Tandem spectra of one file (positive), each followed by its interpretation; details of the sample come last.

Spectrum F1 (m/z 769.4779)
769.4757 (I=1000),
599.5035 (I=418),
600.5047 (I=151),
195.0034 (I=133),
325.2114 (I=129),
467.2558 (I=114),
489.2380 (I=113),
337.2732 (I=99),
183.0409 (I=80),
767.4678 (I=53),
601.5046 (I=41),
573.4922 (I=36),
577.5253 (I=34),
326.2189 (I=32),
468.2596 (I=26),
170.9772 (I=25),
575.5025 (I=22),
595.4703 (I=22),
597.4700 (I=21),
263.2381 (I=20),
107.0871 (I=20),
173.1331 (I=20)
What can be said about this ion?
Tentative composition C43H71NaO8P+. Another ion of the same compound would help confirm this. RT 689 s.

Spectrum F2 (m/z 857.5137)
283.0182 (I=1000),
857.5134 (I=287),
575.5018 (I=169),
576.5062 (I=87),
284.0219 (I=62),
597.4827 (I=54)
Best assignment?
The ion is C43H79NaO13P+. RT 789 s.

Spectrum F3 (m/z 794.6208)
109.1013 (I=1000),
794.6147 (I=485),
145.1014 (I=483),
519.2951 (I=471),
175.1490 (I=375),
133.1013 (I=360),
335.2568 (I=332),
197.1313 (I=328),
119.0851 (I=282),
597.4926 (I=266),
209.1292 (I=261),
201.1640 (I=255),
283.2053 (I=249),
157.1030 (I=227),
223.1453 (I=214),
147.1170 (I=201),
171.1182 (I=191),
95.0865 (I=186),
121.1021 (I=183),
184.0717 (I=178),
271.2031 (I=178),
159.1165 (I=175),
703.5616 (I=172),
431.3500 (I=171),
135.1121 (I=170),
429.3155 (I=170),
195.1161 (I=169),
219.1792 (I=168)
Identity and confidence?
Low-mass fragments fit 159.1165 C12H15+, 147.1170 C11H15+, 145.1014 C11H13+, 133.1013 C10H13+, 109.1013 C8H13+. Formula: undetermined. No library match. RT 615 s.

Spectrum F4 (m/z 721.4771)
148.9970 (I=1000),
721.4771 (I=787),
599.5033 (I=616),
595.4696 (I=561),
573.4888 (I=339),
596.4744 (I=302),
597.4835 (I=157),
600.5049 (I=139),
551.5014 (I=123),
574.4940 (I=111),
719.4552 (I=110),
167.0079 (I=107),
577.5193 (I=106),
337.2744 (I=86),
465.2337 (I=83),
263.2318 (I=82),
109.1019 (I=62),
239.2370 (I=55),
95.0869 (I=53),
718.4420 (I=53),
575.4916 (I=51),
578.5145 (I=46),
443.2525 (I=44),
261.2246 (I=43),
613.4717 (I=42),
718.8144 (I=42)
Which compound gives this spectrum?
Assigned ions: 599.5033 C37H68NaO4+, 148.9970 C2H7NaO4P+. [M+Na]+ of C39H71O8P; probably CCC=CCC=CCC=CCCCCCCCC(=O)OC(COC(=O)CCCCCCCCCCCCCCC)COP(=O)(O)OCC or a near isomer. RT 786 s.
Possible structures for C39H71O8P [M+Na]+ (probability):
- CCC=CCC=CCC=CCCCCCCCC(=O)OC(COC(=O)CCCCCCCCCCCCCCC)COP(=O)(O)OCC 0.21
- CCCC=CCC=CCCCCCCCC(=O)OC(COC(=O)CCCCCCCC=CCCCCCCCC)COP(=O)(O)OCC 0.04
- CCC=CCC=CCC=CCCCCCCCCCC(=O)OC(COC(=O)CCCCCCCCCCCCC)COP(=O)(O)OCC 0.03
- something else 0.72

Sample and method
Source given for the study: food metagenome
Instrument: maXis
Study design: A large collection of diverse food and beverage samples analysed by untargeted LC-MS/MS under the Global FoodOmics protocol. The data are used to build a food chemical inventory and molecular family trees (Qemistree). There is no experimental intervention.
Sample metadata: material: Simple truth organic basil leaves; method: dilution 1x
Project: GFOP - subsets - Qemistree
